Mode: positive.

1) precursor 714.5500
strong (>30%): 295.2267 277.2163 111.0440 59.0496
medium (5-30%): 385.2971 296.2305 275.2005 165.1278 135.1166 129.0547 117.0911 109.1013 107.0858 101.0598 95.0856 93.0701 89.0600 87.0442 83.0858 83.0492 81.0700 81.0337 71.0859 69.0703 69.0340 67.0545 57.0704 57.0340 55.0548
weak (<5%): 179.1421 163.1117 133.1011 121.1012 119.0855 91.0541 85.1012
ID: Tentative formulas, best first: C40H76NO9+ (100% of fragment height). The first would be C40H75NO9 as [M+H]+. Assuming C40H76NO9+: peaks explained: 295.2267 C18H31O3+, 277.2163 C18H29O2+, 275.2005 C18H27O2+, 179.1421 C12H19O+, 165.1278 C11H17O+, 135.1166 C10H15+, 133.1011 C10H13+, 129.0547 C6H9O3+, 119.0855 C9H11+, 117.0911 C6H13O2+, 111.0440 C6H7O2+, 109.1013 C8H13+, 107.0858 C8H11+, 101.0598 C5H9O2+, 95.0856 C7H11+, 93.0701 C7H9+, 91.0541 C7H7+, 87.0442 C4H7O2+, 85.1012 C6H13+, 83.0858 C6H11+, 83.0492 C5H7O+, 81.0700 C6H9+, 81.0337 C5H5O+, 71.0859 C5H11+, 69.0703 C5H9+, 69.0340 C4H5O+, 67.0545 C5H7+, 59.0496 C3H7O+, 57.0704 C4H9+, 57.0340 C3H5O+, 55.0548 C4H7+. Observed at 9.4 min.

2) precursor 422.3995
strong (>30%): 359.3676 [C26H47+ loss of CH5NO2] 149.1328 [C11H17+] 135.1168 [C10H15+] 123.1170 [C9H15+] 121.1012 [C9H13+] 109.1013 [C8H13+] 107.0855 [C8H11+] 97.1012 [C7H13+] 95.0856 [C7H11+] 93.0699 [C7H9+] 83.0857 [C6H11+] 81.0701 [C6H9+] 69.0703 [C5H9+] 67.0546 [C5H7+] 57.0704 [C4H9+]
medium (5-30%): 422.4018 [C27H52NO2+ precursor] 405.3726 [C27H49O2+ loss of NH3] 387.3609 [C27H47O+ loss of H2O + NH3] 381.3177 377.3793 369.3505 [C27H45+ loss of 2 H2O + NH3] 177.1639 [C13H21+] 165.0912 [C10H13O2+] 163.1486 [C12H19+] 137.1326 [C10H17+] 133.1014 [C10H13+] 131.0852 [C10H11+] 125.1326 [C9H17+] 119.0856 [C9H11+] 111.1169 [C8H15+] 105.0698 [C8H9+] 91.0542 [C7H7+] 85.1013 [C6H13+] 79.0544 [C6H7+] 71.0858 [C5H11+] 55.0548 [C4H7+]
ID: Tentative composition C27H52NO2+. A better scan would help confirm this. Confidence 0.80. Observed at 9.4 min.

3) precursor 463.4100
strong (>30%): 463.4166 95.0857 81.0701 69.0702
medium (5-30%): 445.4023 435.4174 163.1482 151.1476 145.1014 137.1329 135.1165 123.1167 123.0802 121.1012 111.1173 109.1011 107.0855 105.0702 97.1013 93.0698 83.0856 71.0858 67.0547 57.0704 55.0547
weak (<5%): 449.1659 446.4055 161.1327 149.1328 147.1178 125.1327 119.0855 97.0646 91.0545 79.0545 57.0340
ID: Small ions: 163.1482 C12H19+, 161.1327 C12H17+, 151.1476 C11H19+, 149.1328 C11H17+, 145.1014 C11H13+, 137.1329 C10H17+, 135.1165 C10H15+, 125.1327 C9H17+, 123.1167 C9H15+, 123.0802 C8H11O+, 121.1012 C9H13+, 119.0855 C9H11+, 111.1173 C8H15+, 109.1011 C8H13+, 107.0855 C8H11+, 105.0702 C8H9+, 97.1013 C7H13+, 97.0646 C6H9O+, 95.0857 C7H11+, 93.0698 C7H9+, 91.0545 C7H7+, 83.0856 C6H11+, 81.0701 C6H9+, 79.0545 C6H7+, 71.0858 C5H11+, 69.0702 C5H9+, 67.0547 C5H7+, 57.0704 C4H9+, 57.0340 C3H5O+, 55.0547 C4H7+. Observed at 9.3 min.

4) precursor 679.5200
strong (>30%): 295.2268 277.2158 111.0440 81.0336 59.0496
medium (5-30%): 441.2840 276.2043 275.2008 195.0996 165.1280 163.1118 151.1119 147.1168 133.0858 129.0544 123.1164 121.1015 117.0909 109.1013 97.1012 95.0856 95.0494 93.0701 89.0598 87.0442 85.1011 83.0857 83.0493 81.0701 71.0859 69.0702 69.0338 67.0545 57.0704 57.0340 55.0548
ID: Small ions: 165.1280 C11H17O+, 163.1118 C11H15O+, 151.1119 C10H15O+, 147.1168 C11H15+, 133.0858 C6H13O3+, 129.0544 C6H9O3+, 123.1164 C9H15+, 121.1015 C9H13+, 117.0909 C6H13O2+, 111.0440 C6H7O2+, 109.1013 C8H13+, 97.1012 C7H13+, 95.0856 C7H11+, 95.0494 C6H7O+, 93.0701 C7H9+, 89.0598 C4H9O2+, 87.0442 C4H7O2+, 85.1011 C6H13+, 83.0857 C6H11+, 83.0493 C5H7O+, 81.0701 C6H9+, 81.0336 C5H5O+, 71.0859 C5H11+, 69.0702 C5H9+, 69.0338 C4H5O+, 67.0545 C5H7+, 59.0496 C3H7O+, 57.0704 C4H9+, 57.0340 C3H5O+, 55.0548 C4H7+. Observed at 9.4 min.

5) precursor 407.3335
strong (>30%): 407.3340 [C26H47OS+ precursor]
medium (5-30%): 149.1327 [C11H17+] 123.1168 [C9H15+] 121.1013 [C9H13+] 109.1013 [C8H13+] 97.1013 [C7H13+] 95.0856 [C7H11+] 83.0855 [C6H11+] 81.0700 [C6H9+] 69.0703 [C5H9+]
weak (<5%): 360.3245 357.3504 [C26H45+ loss of H2OS] 191.1788 [C14H23+] 189.1641 [C14H21+] 179.1057 177.1635 [C13H21+] 175.1492 163.1482 [C12H19+] 161.1330 [C12H17+] 147.1165 [C11H15+] 137.1326 [C10H17+] 135.1169 [C10H15+] 133.1012 [C10H13+] 119.0857 [C9H11+] 111.1170 [C8H15+] 107.0856 [C8H11+] 105.0699 [C8H9+] 105.0369 [C4H9OS+] 99.0440 93.0698 [C7H9+] 85.1011 [C6H13+] 77.0057 [C2H5OS+] 71.0859 [C5H11+] 67.0546 [C5H7+] 57.0703 [C4H9+] 55.0547 [C4H7+]
ID: Likely formula C26H46OS ([M+H]+, ion C26H47OS+). Confidence 0.77. Observed at 9.3 min.

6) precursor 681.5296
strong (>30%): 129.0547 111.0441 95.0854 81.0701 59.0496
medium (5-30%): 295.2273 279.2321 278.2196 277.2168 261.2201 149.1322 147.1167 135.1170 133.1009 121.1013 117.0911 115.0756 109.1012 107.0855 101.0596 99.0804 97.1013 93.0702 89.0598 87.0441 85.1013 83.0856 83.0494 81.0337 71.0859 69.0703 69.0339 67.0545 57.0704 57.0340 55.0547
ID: Tentative formulas, best first: C40H73O8+ (100% of fragment height). The first would be C40H72O8 as [M+H]+. Assuming C40H73O8+: peaks explained: 295.2273 C18H31O3+, 279.2321 C18H31O2+, 277.2168 C18H29O2+, 149.1322 C11H17+, 147.1167 C11H15+, 135.1170 C10H15+, 133.1009 C10H13+, 129.0547 C6H9O3+, 121.1013 C9H13+, 117.0911 C6H13O2+, 115.0756 C6H11O2+, 111.0441 C6H7O2+, 109.1012 C8H13+, 107.0855 C8H11+, 101.0596 C5H9O2+, 99.0804 C6H11O+, 97.1013 C7H13+, 95.0854 C7H11+, 93.0702 C7H9+, 87.0441 C4H7O2+, 85.1013 C6H13+, 83.0856 C6H11+, 83.0494 C5H7O+, 81.0701 C6H9+, 81.0337 C5H5O+, 71.0859 C5H11+, 69.0703 C5H9+, 69.0339 C4H5O+, 67.0545 C5H7+, 59.0496 C3H7O+, 57.0704 C4H9+, 57.0340 C3H5O+, 55.0547 C4H7+. Observed at 9.4 min.

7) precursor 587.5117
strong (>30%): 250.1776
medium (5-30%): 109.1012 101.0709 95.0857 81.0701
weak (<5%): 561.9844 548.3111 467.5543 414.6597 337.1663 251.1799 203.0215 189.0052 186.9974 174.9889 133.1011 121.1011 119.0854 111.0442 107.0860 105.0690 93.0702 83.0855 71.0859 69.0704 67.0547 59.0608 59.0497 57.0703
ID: Small ions: 109.1012 C8H13+, 101.0709 C4H9N2O+, 95.0857 C7H11+, 81.0701 C6H9+. Observed at 9.3 min.

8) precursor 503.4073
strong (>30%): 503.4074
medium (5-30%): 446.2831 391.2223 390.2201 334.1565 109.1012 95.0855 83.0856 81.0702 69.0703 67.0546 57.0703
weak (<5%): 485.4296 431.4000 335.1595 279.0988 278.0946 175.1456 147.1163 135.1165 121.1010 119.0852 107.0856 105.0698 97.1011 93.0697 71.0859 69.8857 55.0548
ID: Small ions: 147.1163 C11H15+, 135.1165 C10H15+, 121.1010 C9H13+, 119.0852 C9H11+, 109.1012 C8H13+, 107.0856 C8H11+, 105.0698 C8H9+, 97.1011 C7H13+, 95.0855 C7H11+, 93.0697 C7H9+, 83.0856 C6H11+, 81.0702 C6H9+, 71.0859 C5H11+, 69.0703 C5H9+, 67.0546 C5H7+, 57.0703 C4H9+, 55.0548 C4H7+. Observed at 9.3 min.

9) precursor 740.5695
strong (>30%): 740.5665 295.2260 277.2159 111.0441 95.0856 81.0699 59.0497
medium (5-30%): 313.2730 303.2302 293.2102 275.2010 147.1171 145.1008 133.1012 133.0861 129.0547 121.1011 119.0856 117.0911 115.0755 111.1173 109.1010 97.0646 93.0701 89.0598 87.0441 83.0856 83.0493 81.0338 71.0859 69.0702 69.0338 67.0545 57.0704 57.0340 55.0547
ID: Small ions: 147.1171 C11H15+, 145.1008 C11H13+, 133.1012 C10H13+, 133.0861 C6H13O3+, 129.0547 C6H9O3+, 121.1011 C9H13+, 119.0856 C9H11+, 117.0911 C6H13O2+, 115.0755 C6H11O2+, 111.1173 C8H15+, 111.0441 C6H7O2+, 109.1010 C8H13+, 97.0646 C6H9O+, 95.0856 C7H11+, 93.0701 C7H9+, 89.0598 C4H9O2+, 87.0441 C4H7O2+, 83.0856 C6H11+, 83.0493 C5H7O+, 81.0699 C6H9+, 81.0338 C5H5O+, 71.0859 C5H11+, 69.0702 C5H9+, 69.0338 C4H5O+, 67.0545 C5H7+, 59.0497 C3H7O+, 57.0704 C4H9+, 57.0340 C3H5O+, 55.0547 C4H7+. Observed at 9.4 min.

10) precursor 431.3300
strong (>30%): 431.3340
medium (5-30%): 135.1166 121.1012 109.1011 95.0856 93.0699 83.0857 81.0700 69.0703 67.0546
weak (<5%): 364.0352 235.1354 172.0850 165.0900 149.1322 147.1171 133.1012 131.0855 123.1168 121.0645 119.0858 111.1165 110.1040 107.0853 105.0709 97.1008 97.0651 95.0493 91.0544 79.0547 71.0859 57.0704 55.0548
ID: Tentative formulas, best first: C31H43O+ (96% of fragment height). Assuming C31H43O+: main product ions: 149.1322 C11H17+, 147.1171 C11H15+, 135.1166 C10H15+, 133.1012 C10H13+, 131.0855 C10H11+, 123.1168 C9H15+, 121.1012 C9H13+, 121.0645 C8H9O+, 119.0858 C9H11+, 111.1165 C8H15+, 109.1011 C8H13+, 107.0853 C8H11+, 97.1008 C7H13+, 97.0651 C6H9O+, 95.0856 C7H11+, 95.0493 C6H7O+, 93.0699 C7H9+, 91.0544 C7H7+, 83.0857 C6H11+, 81.0700 C6H9+, 79.0547 C6H7+, 71.0859 C5H11+, 69.0703 C5H9+, 67.0546 C5H7+, 57.0704 C4H9+, 55.0548 C4H7+. Observed at 9.4 min.

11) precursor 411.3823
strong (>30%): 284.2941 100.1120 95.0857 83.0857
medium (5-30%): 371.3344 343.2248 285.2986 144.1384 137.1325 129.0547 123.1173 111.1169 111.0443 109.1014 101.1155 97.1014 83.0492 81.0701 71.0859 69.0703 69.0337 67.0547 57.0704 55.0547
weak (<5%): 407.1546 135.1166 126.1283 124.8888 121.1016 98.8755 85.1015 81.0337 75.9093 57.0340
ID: Small ions: 144.1384 C8H18NO+, 137.1325 C10H17+, 129.0547 C6H9O3+, 123.1173 C9H15+, 111.1169 C8H15+, 111.0443 C6H7O2+, 109.1014 C8H13+, 100.1120 C6H14N+, 97.1014 C7H13+, 95.0857 C7H11+, 83.0857 C6H11+, 83.0492 C5H7O+, 81.0701 C6H9+, 71.0859 C5H11+, 69.0703 C5H9+, 69.0337 C4H5O+, 67.0547 C5H7+, 57.0704 C4H9+, 55.0547 C4H7+. Observed at 9.3 min.

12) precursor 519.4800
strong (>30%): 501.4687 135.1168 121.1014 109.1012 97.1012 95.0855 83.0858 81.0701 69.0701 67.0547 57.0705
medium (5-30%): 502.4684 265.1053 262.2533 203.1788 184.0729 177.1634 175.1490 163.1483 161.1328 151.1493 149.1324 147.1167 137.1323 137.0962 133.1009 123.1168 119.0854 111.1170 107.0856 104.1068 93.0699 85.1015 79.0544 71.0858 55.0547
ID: Losses from the precursor: H2O to 501.4687. Small ions: 163.1483 C12H19+, 161.1328 C12H17+, 149.1324 C11H17+, 147.1167 C11H15+, 137.1323 C10H17+, 137.0962 C9H13O+, 135.1168 C10H15+, 133.1009 C10H13+, 123.1168 C9H15+, 121.1014 C9H13+, 119.0854 C9H11+, 111.1170 C8H15+, 109.1012 C8H13+, 107.0856 C8H11+, 104.1068 C5H14NO+, 97.1012 C7H13+, 95.0855 C7H11+, 93.0699 C7H9+, 85.1015 C6H13+, 83.0858 C6H11+, 81.0701 C6H9+, 79.0544 C6H7+, 71.0858 C5H11+, 69.0701 C5H9+, 67.0547 C5H7+, 57.0705 C4H9+, 55.0547 C4H7+. Observed at 9.3 min.

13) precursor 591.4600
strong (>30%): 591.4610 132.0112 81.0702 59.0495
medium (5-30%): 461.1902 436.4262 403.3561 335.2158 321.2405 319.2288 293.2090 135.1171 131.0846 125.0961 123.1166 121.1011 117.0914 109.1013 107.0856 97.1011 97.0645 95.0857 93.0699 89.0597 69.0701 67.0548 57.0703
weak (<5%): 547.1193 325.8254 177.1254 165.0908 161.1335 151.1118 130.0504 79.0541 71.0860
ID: Small ions: 151.1118 C10H15O+, 135.1171 C10H15+, 125.0961 C8H13O+, 123.1166 C9H15+, 121.1011 C9H13+, 117.0914 C6H13O2+, 109.1013 C8H13+, 107.0856 C8H11+, 97.1011 C7H13+, 97.0645 C6H9O+, 95.0857 C7H11+, 93.0699 C7H9+, 89.0597 C4H9O2+, 81.0702 C6H9+, 79.0541 C6H7+, 71.0860 C5H11+, 69.0701 C5H9+, 67.0548 C5H7+, 59.0495 C3H7O+, 57.0703 C4H9+. Observed at 9.3 min.

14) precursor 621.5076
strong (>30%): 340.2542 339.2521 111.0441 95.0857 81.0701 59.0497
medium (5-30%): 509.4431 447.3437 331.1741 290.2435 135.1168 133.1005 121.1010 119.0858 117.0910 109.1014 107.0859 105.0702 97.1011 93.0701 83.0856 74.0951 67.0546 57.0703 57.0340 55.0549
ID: Small ions: 135.1168 C10H15+, 133.1005 C10H13+, 121.1010 C9H13+, 119.0858 C9H11+, 117.0910 C6H13O2+, 111.0441 C6H7O2+, 109.1014 C8H13+, 107.0859 C8H11+, 105.0702 C8H9+, 97.1011 C7H13+, 95.0857 C7H11+, 93.0701 C7H9+, 83.0856 C6H11+, 81.0701 C6H9+, 67.0546 C5H7+, 59.0497 C3H7O+, 57.0703 C4H9+, 57.0340 C3H5O+, 55.0549 C4H7+. Observed at 9.3 min.

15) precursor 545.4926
strong (>30%): 545.4926 [C36H65O3+ precursor] 527.4832 [C36H63O2+ loss of H2O] 123.1167 [C9H15+] 121.1012 [C9H13+] 109.1012 [C8H13+] 95.0855 [C7H11+] 81.0701 [C6H9+] 69.0703 [C5H9+] 67.0546 [C5H7+]
medium (5-30%): 528.4855 433.4035 [C29H53O2+ loss of C7H12O] 419.3884 [C28H51O2+ loss of C8H14O] 210.1851 175.1483 [C13H19+] 173.1326 [C13H17+] 163.1482 [C12H19+] 161.1324 [C12H17+] 151.1480 [C11H19+] 149.1324 [C11H17+] 147.1167 [C11H15+] 145.1013 [C11H13+] 137.1324 [C10H17+] 135.1172 [C10H15+] 133.1014 [C10H13+] 131.0854 [C10H11+] 119.0853 [C9H11+] 107.0855 [C8H11+] 105.0700 [C8H9+] 97.1013 [C7H13+] 93.0700 [C7H9+] 85.1011 [C6H13+] 83.0856 [C6H11+] 79.0544 [C6H7+] 71.0859 [C5H11+] 57.0703 [C4H9+] 55.0547 [C4H7+]
ID: A weak lead: FA 36:3;O2, C36H66O4, [M+H-H2O]+. Confidence 0.59. Observed at 9.3 min.

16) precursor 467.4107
strong (>30%): 431.3867 [C29H51O2+ loss of 2 H2O] 135.1167 [C10H15+] 123.1171 [C9H15+] 121.1011 [C9H13+] 109.1015 [C8H13+] 97.1013 [C7H13+] 95.0855 [C7H11+] 86.0602 83.0858 [C6H11+] 81.0701 [C6H9+] 69.0702 [C5H9+] 67.0545 [C5H7+] 57.0704 [C4H9+]
medium (5-30%): 467.4098 [C29H55O4+ precursor] 462.3607 413.3800 371.4324 332.1775 254.1745 252.1957 189.1636 [C14H21+] 183.8548 168.1745 167.1425 [C11H19O+] 149.1327 [C11H17+] 147.1166 [C11H15+] 133.1010 [C10H13+] 119.0856 [C9H11+] 111.1169 [C8H15+] 107.0858 [C8H11+] 93.0700 [C7H9+] 85.1013 [C6H13+] 79.0544 [C6H7+] 71.0858 [C5H11+] 71.0496 [C4H7O+] 55.0548 [C4H7+]
ID: Likely formula C29H54O4 ([M+H]+, ion C29H55O4+). Confidence 0.84. Observed at 9.4 min.

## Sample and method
Source: Mus musculus
Mass spectrometer: Q Exactive
Extract: methanol-water (4:1)
Treatment: sleep deprivation
Strain: C57BL/6N
Method: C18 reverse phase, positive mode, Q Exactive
Material: serum
Project: ONR Primary - plasma
Repository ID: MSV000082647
